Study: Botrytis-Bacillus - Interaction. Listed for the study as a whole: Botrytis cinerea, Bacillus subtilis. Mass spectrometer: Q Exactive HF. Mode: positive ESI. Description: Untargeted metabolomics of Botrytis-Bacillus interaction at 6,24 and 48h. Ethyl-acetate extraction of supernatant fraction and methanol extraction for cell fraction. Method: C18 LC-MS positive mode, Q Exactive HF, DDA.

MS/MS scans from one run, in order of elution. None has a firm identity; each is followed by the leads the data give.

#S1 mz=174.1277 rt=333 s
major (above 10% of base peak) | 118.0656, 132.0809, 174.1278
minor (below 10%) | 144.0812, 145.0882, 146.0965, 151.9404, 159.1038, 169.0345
Tentatively 2,2,4-Trimethyl-1,2-dihydroquinoline, CC1=CC(C)(C)Nc2ccccc21 (C12H15N, [M+H]+). Likely class: Quinolines and derivatives. (p = 0.65).
Possible structures for C12H15N [M+H]+ (probability): 2,2,4-Trimethyl-1,2-dihydroquinoline, CC1=CC(C)(C)Nc2ccccc21, p=65%; none of these, p=35%
Peaks: 118.0656 = C8H8N+ (C4H8 lost); 132.0809 = C9H10N+ (C3H6 lost); 144.0812 = C10H10N+ (C2H6 lost); 145.0882 = C10H11N+•; 146.0965 = C10H12N+ (C2H4 lost); 159.1038 = C11H13N+•; 174.1278 = precursor

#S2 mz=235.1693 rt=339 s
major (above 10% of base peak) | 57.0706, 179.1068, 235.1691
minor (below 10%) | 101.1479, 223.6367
[M+H]+ of C15H22O2, probably 3,5-Ditert-butyl-4-hydroxybenzaldehyde, CC(C)(C)c1cc(C=O)cc(C(C)(C)C)c1O. (p = 0.88).
Possible structures for C15H22O2 [M+H]+ (probability): 3,5-Ditert-butyl-4-hydroxybenzaldehyde, CC(C)(C)c1cc(C=O)cc(C(C)(C)C)c1O, p=88%; 3,5-Di-tert-butylsalicylaldehyde, CC(C)(C)c1cc(C=O)c(O)c(C(C)(C)C)c1, p=6%; none of these, p=6%
Peaks: 57.0706 = C4H9+ (piece *C(C)(C)C); 179.1068 = C11H15O2+ (piece *c1cc(C=O)cc(C(C)(C)C)c1O); 235.1691 = precursor

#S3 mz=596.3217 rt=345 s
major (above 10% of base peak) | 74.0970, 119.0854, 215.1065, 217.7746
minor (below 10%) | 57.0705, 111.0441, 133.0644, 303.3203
Ranked ion formulas (unconfirmed): C34H46NO8+ 0.54. Top candidate: [M+H]+ of C34H45NO8. If C34H46NO8+: assigned ions: 215.1065 C14H15O2+, 133.0644 C9H9O+, 119.0854 C9H11+, 111.0441 C6H7O2+, 74.0970 C4H12N+, 57.0705 C4H9+.

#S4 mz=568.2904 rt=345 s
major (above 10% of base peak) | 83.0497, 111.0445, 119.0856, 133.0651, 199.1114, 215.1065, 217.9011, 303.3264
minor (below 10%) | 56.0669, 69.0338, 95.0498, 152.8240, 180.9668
Best ion formula, uncertain: C32H42NO8+. (p = 0.51).
Peaks: 69.0338 = C4H5O+; 83.0497 = C5H7O+; 95.0498 = C6H7O+; 111.0445 = C6H7O2+; 119.0856 = C9H11+; 133.0651 = C9H9O+; 199.1114 = C14H15O+; 215.1065 = C14H15O2+

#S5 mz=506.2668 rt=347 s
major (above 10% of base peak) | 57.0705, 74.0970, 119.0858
Ranked ion formulas (unconfirmed): C27H41NO6P+ 0.54. Top candidate: [M+H]+ of C27H40NO6P. If C27H41NO6P+: fragments: 119.0858 C9H11+, 74.0970 C4H12N+, 57.0705 C4H9+.

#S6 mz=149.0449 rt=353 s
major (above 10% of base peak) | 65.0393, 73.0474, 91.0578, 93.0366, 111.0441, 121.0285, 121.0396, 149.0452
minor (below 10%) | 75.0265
By mass alone: 121.0396 C6H5N2O+, 111.0441 C6H7O2+.

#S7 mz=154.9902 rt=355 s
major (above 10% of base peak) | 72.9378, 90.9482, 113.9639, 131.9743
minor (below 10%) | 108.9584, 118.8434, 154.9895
Likely inorganic or metal-containing ion. (p = 0.80)

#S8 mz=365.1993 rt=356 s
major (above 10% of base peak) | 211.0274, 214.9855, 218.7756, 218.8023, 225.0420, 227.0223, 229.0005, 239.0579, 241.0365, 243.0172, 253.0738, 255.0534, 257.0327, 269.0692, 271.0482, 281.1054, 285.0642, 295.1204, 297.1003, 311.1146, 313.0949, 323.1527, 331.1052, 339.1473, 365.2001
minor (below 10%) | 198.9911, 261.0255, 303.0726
Reads as iron adduct ion (FeC16H37O5+). (p = 0.78)

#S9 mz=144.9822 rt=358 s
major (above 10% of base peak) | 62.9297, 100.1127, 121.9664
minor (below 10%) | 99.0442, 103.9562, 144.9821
Likely inorganic or metal-containing ion. (p = 0.80)

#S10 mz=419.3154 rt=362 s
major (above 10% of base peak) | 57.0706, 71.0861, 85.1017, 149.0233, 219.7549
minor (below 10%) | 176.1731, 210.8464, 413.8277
C26H43O4+; most likely C26H42O4 as [M+H]+. No structure assigned. Likely class: Benzene and substituted derivatives. (p = 0.97).
Possible structures for C26H42O4 [M+H]+ (probability): Diisononyl phthalate, CC(C)CCCCCCOC(=O)c1ccccc1C(=O)OCCCCCCC(C)C, p=30%; Bis(3,5,5-trimethylhexyl) phthalate, CC(CCOC(=O)c1ccccc1C(=O)OCCC(C)CC(C)(C)C)CC(C)(C)C, p=5%; bis(2,4-dimethylheptyl) benzene-1,2-dicarboxylate, CCCC(C)CC(C)COC(=O)c1ccccc1C(=O)OCC(C)CC(C)CCC, p=3%; none of these, p=62%
Peaks: 57.0706 = C4H9+; 71.0861 = C5H11+; 85.1017 = C6H13+; 149.0233 = C8H5O3+

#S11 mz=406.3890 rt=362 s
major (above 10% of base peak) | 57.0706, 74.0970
Best ion formula, uncertain: C23H52NO4+. (p = 0.59).
Peaks: 57.0706 = C4H9+; 74.0970 = C4H12N+

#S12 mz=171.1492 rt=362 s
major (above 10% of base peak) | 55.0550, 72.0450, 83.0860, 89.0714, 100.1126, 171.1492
C9H19N2O+; most likely C9H18N2O as [M+H]+. No structure assigned. (p = 0.89).
Possible structures for C9H18N2O [M+H]+ (probability): 3-Cyclohexyl-1,1-dimethylurea, CN(C)C(=O)NC1CCCCC1, p=28%; none of these, p=72%
Peaks: 55.0550 = C4H7+; 72.0450 = C3H6NO+ (C6H13N lost); 83.0860 = C6H11+ (C3H8N2O lost); 89.0714 = C3H9N2O+ (C6H10 lost); 100.1126 = C6H14N+ (C3H5NO lost); 171.1492 = precursor

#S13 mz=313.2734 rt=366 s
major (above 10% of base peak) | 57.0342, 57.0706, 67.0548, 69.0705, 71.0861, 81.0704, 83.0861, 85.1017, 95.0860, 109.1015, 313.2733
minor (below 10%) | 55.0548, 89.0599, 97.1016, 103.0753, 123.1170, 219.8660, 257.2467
Likely the lipid MG 16:0 (C19H38O4, [M+H-H2O]+). (p = 0.84).
Peaks: 55.0548 = C4H7+; 57.0342 = C3H5O+; 57.0706 = C4H9+; 67.0548 = C5H7+; 69.0705 = C5H9+; 71.0861 = C5H11+; 81.0704 = C6H9+; 83.0861 = C6H11+; 85.1017 = C6H13+; 95.0860 = C7H11+; 97.1016 = C7H13+; 103.0753 = C5H11O2+; 109.1015 = C8H13+; 123.1170 = C9H15+; 313.2733 = precursor

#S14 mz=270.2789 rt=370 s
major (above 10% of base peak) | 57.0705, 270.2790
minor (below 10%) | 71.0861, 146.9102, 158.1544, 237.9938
C17H36NO+; most likely C17H35NO as [M+H]+. No structure assigned. (p = 0.80).
Possible structures for C17H35NO [M+H]+ (probability): 3-tetradecyl-1,3-oxazolidine, CCCCCCCCCCCCCCN1CCOC1, p=12%; none of these, p=88%
Peaks: 57.0705 = C4H9+; 71.0861 = C5H11+; 158.1544 = C9H20NO+; 270.2790 = precursor

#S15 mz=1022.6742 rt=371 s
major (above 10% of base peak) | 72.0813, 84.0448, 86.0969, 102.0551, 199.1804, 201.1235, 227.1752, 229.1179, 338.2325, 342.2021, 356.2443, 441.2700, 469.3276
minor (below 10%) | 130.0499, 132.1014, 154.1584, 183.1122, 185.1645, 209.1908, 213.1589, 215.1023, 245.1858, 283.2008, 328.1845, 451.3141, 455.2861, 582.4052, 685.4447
C52H92N7O13+; most likely C52H91N7O13 as [M+H]+. No structure assigned. Likely class: Peptidomimetics. (p = 0.99).
Possible structures for C52H91N7O13 [M+H]+ (probability): Surfactin B, CC(C)CCCCCCCCC1CC(=O)NC(CCC(=O)O)C(=O)NC(CC(C)C)C(=O)NC(CC(C)C)C(=O)NC(C(C)C)C(=O)NC(CC(=O)O)C(=O)NC(CC(C)C)C(=O)NC(CC(C)C)C(=O)O1, p=30%; CCC(C)CCCCCCCC1CC(=O)NC(CCC(=O)O)C(=O)NC(CC(C)C)C(=O)NC(CC(C)C)C(=O)NC(C(C)C)C(=O)NC(CC(=O)O)C(=O)NC(CC(C)C)C(=O)NC(CC(C)C)C(=O)O1, p=17%; CCC(C)C1NC(=O)C(CC(C)C)NC(=O)C(CC(=O)O)NC(=O)C(C(C)C)NC(=O)C(CC(C)C)NC(=O)C(CC(C)C)NC(=O)C(CCC(=O)O)NC(=O)CC(CCCCCCCCC(C)C)OC1=O, p=16%; Surfactin, CCCCCCCCCCCC1CC(=O)NC(CCC(=O)O)C(=O)NC(CC(C)C)C(=O)NC(CC(C)C)C(=O)NC(C(C)C)C(=O)NC(CC(=O)O)C(=O)NC(CC(C)C)C(=O)NC(CC(C)C)C(=O)O1, p=9%; none of these, p=28%
Peaks: 72.0813 = C4H10N+; 84.0448 = C4H6NO+; 86.0969 = C5H12N+; 102.0551 = C4H8NO2+; 130.0499 = C5H8NO3+; 132.1014 = C6H14NO2+; 154.1584 = C10H20N+; 185.1645 = C10H21N2O+; 199.1804 = C11H23N2O+; 201.1235 = C9H17N2O3+; 209.1908 = C14H25O+; 215.1023 = C9H15N2O4+; 227.1752 = C12H23N2O2+; 229.1179 = C10H17N2O4+; 245.1858 = C12H25N2O3+; 338.2325 = C19H32NO4+; 342.2021 = C16H28N3O5+; 441.2700 = C20H41O10+; 451.3141 = C20H43N4O7+; 469.3276 = C25H45N2O6+; 685.4447 = C39H61N2O8+

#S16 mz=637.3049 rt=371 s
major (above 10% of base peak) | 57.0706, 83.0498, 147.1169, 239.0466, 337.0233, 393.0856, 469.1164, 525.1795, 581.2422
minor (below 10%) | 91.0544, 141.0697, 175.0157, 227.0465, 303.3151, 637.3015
Tentatively CC(C)(C)c1ccc(OP2(=O)OCC3(CO2)COP(=O)(Oc2ccc(C(C)(C)C)cc2C(C)(C)C)OC3)c(C(C)(C)C)c1 (C33H50O8P2, [M+H]+). Likely class: Organic phosphoric acids and derivatives. (p = 0.64).
Possible structures for C33H50O8P2 [M+H]+ (probability): CC(C)(C)c1ccc(OP2(=O)OCC3(CO2)COP(=O)(Oc2ccc(C(C)(C)C)cc2C(C)(C)C)OC3)c(C(C)(C)C)c1, p=64%; none of these, p=36%
Peaks: 57.0706 = C4H9+; 83.0498 = C5H7O+; 91.0544 = C7H7+; 141.0697 = C11H9+; 147.1169 = C11H15+; 175.0157 = C6H8O4P+; 227.0465 = C10H12O4P+; 239.0466 = C11H12O4P+; 337.0233 = C11H15O8P2+; 525.1795 = C25H35O8P2+; 581.2422 = C29H43O8P2+ (C4H8 lost); 637.3015 = precursor

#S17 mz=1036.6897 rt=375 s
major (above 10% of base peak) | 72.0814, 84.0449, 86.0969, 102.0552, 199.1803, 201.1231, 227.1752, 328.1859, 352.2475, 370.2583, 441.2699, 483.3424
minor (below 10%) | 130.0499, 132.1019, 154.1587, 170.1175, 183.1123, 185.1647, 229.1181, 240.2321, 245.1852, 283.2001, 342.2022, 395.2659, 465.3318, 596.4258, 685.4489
C53H94N7O13+; most likely C53H93N7O13 as [M+H]+. No structure assigned. Likely class: Peptidomimetics. (p = 1.00).
Possible structures for C53H93N7O13 [M+H]+ (probability): Surfactin C, CC(C)CCCCCCCCCC1CC(O)=NC(CCC(=O)O)C(O)=NC(CC(C)C)C(O)=NC(CC(C)C)C(O)=NC(C(C)C)C(O)=NC(CC(=O)O)C(O)=NC(CC(C)C)C(O)=NC(CC(C)C)C(=O)O1, p=30%; CCCCCCCCCCCCC1CC(=O)NC(CCC(=O)O)C(=O)NC(CC(C)C)C(=O)NC(CC(C)C)C(=O)NC(C(C)C)C(=O)NC(CC(=O)O)C(=O)NC(CC(C)C)C(=O)NC(CC(C)C)C(=O)O1, p=15%; CC(C)CCCCCCCCCCC1OC(=O)C(CC(C)C)NC(=O)C(CC(C)C)NC(=O)C(CC(=O)O)NC(=O)C(C(C)C)NC(=O)C(CC(C)C)NC(=O)C(CC(C)C)NC(=O)C(CCC(=O)O)NC1=O, p=7%; CCC(C)CCCCCCCCC1CC(O)=NC(CCC(=O)O)C(O)=NC(CC(C)C)C(O)=NC(CC(C)C)C(O)=NC(C(C)C)C(O)=NC(CC(=O)O)C(O)=NC(CC(C)C)C(O)=NC(CC(C)C)C(=O)O1, p=6%; CCC(C)CCCCCCCCC1CC(=O)NC(CCC(=O)O)C(=O)NC(CC(C)C)C(=O)NC(CC(C)C)C(=O)NC(C(C)C)C(=O)NC(CC(=O)O)C(=O)NC(CC(C)C)C(=O)NC(C(C)CC)C(=O)O1, p=5%; none of these, p=37%
Peaks: 72.0814 = C4H10N+; 84.0449 = C4H6NO+; 86.0969 = C5H12N+; 102.0552 = C4H8NO2+; 130.0499 = C5H8NO3+; 132.1019 = C6H14NO2+; 154.1587 = C10H20N+; 170.1175 = C9H16NO2+; 183.1123 = C9H15N2O2+; 185.1647 = C10H21N2O+; 199.1803 = C11H23N2O+; 201.1231 = C9H17N2O3+; 227.1752 = C12H23N2O2+; 229.1181 = C10H17N2O4+; 240.2321 = C15H30NO+; 328.1859 = C13H24N6O4+•; 342.2022 = C16H28N3O5+; 352.2475 = C18H32N4O3+•; 395.2659 = C20H35N4O4+; 441.2699 = C20H41O10+

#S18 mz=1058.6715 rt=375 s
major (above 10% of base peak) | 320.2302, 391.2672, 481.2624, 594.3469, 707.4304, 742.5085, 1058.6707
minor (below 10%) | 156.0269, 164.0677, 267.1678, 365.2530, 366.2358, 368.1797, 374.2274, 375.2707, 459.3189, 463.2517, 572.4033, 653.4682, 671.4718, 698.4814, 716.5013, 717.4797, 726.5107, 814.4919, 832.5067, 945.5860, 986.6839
C53H93N7NaO13+; most likely C53H93N7O13 as [M+Na]+. No structure assigned. Likely class: Peptidomimetics. (p = 0.99).
Possible structures for C53H93N7O13 [M+Na]+ (probability): Surfactin C, CC(C)CCCCCCCCCC1CC(O)=NC(CCC(=O)O)C(O)=NC(CC(C)C)C(O)=NC(CC(C)C)C(O)=NC(C(C)C)C(O)=NC(CC(=O)O)C(O)=NC(CC(C)C)C(O)=NC(CC(C)C)C(=O)O1, p=30%; CC(C)CCCCCCCCCCC1OC(=O)C(CC(C)C)NC(=O)C(CC(C)C)NC(=O)C(CC(=O)O)NC(=O)C(C(C)C)NC(=O)C(CC(C)C)NC(=O)C(CC(C)C)NC(=O)C(CCC(=O)O)NC1=O, p=10%; CCCCCCCCCCCCC1CC(=O)NC(CCC(=O)O)C(=O)NC(CC(C)C)C(=O)NC(CC(C)C)C(=O)NC(C(C)C)C(=O)NC(CC(=O)O)C(=O)NC(CC(C)C)C(=O)NC(CC(C)C)C(=O)O1, p=10%; CCC(C)CCCCCCCCC1CC(O)=NC(CCC(=O)O)C(O)=NC(CC(C)C)C(O)=NC(CC(C)C)C(O)=NC(C(C)C)C(O)=NC(CC(=O)O)C(O)=NC(CC(C)C)C(O)=NC(CC(C)C)C(=O)O1, p=6%; CCC(C)CCCCCCCCC1CC(=O)NC(CCC(=O)O)C(=O)NC(CC(C)C)C(=O)NC(CC(C)C)C(=O)NC(C(C)C)C(=O)NC(CC(=O)O)C(=O)NC(CC(C)C)C(=O)NC(C(C)CC)C(=O)O1, p=6%; none of these, p=38%
Peaks: 267.1678 = C12H24N2NaO3+; 320.2302 = C13H30N5O4+; 366.2358 = C14H32N5O6+; 368.1797 = C15H27N3NaO6+; 375.2707 = C14H36N6NaO4+; 391.2672 = C16H35N6O5+; 653.4682 = C41H62N2NaO3+; 716.5013 = C32H70N5O12+; 1058.6707 = precursor

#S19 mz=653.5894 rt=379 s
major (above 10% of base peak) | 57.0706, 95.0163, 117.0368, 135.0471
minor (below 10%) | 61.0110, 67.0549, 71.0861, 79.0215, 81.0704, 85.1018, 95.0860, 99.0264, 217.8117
By mass alone: 95.0860 C7H11+, 81.0704 C6H9+, 71.0861 C5H11+. Ranked ion formulas (unconfirmed): C41H81O3S+ 0.15.
